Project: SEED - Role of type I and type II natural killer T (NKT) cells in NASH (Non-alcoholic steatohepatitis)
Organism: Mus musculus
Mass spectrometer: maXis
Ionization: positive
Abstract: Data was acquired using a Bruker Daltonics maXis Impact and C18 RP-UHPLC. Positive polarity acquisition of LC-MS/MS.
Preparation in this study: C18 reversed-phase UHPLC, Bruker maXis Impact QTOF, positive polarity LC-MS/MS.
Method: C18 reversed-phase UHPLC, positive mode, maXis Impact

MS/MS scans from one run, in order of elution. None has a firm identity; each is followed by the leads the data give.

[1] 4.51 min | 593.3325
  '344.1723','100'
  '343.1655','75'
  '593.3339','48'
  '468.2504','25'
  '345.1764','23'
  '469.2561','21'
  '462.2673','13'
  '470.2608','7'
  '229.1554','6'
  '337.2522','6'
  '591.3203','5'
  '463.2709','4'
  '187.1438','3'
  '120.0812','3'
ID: C33H45N4O6+; most likely C33H44N4O6 as [M+H]+. No structure assigned.
Annotated peaks: 593.3339: C33H45N4O6+ precursor; 462.2673: C32H34N2O+•; 344.1723: C19H24N2O4+•; 343.1655: C19H23N2O4+; 337.2522: C24H33O+; 229.1554: C11H21N2O3+
Possible structures for C33H44N4O6 [M+H]+ (probability): CCC1=C(C)C(Cc2[nH]c(C=C3N=C(CC4NC(=O)C(C)C4CC)C(C)=C3CCC(=O)O)c(CCC(=O)O)c2C)NC1=O (in silico) (0.16); none of these (0.84)

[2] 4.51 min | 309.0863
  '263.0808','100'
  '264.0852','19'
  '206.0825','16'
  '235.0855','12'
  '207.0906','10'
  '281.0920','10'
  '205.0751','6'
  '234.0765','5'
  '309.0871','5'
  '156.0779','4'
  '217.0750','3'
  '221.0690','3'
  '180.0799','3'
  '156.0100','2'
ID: [M+H]+ of C17H12N2O4, probably Flazin, O=C(O)c1cc2c([nH]c3ccccc32)c(-c2ccc(CO)o2)n1. Class: Harmala alkaloids.
Annotated peaks: 309.0871: C17H13N2O4+ precursor; 281.0920: C16H13N2O3+ loss of CO; 263.0808: C16H11N2O2+ loss of CH2O2; 235.0855: C15H11N2O+ loss of C2H2O3; 207.0906: C14H11N2+; 205.0751: C14H9N2+
Possible structures for C17H12N2O4 [M+H]+ (probability): Flazin, O=C(O)c1cc2c([nH]c3ccccc32)c(-c2ccc(CO)o2)n1 (0.81); none of these (0.19)

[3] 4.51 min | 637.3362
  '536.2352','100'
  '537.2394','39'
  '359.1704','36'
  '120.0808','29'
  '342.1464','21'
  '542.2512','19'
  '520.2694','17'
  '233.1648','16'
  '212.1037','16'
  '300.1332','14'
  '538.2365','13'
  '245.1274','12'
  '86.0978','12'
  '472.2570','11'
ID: Formula: undetermined. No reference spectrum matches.

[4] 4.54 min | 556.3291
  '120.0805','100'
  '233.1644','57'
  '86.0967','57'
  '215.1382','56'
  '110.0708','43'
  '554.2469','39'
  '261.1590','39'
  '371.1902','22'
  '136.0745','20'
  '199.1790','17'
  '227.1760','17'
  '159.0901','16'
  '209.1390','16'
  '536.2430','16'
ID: By mass alone: 110.0708 C5H8N3+, 86.0967 C5H12N+. Often a marker: 110.0708 (histidine immonium); isomers are possible. Formula: undetermined. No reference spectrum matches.

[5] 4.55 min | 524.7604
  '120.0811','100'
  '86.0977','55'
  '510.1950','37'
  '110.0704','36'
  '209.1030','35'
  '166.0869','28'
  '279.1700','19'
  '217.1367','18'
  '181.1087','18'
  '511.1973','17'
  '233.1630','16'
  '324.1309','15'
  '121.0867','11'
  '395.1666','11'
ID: Formula: undetermined. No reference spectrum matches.

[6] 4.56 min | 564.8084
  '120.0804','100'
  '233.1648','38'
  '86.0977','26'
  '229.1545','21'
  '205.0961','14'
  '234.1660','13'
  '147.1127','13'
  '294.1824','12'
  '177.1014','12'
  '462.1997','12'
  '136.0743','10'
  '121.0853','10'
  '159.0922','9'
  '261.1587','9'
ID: By mass alone: 159.0922 C10H11N2+, 147.1127 C6H15N2O2+. Formula: undetermined. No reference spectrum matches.

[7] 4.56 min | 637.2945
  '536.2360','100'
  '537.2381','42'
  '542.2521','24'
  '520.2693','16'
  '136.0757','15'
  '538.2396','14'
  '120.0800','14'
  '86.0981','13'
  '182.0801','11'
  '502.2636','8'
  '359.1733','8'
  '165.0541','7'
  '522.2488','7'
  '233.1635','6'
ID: By mass alone: 136.0757 C8H10NO+. Formula: undetermined. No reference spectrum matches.

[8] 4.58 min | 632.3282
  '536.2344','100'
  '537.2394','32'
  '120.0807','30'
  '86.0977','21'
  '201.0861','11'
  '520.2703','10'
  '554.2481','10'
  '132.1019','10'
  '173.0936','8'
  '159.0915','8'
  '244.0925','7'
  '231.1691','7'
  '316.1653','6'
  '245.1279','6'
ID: By mass alone: 159.0915 C10H11N2+, 132.1019 C6H14NO2+. Formula: undetermined. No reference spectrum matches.
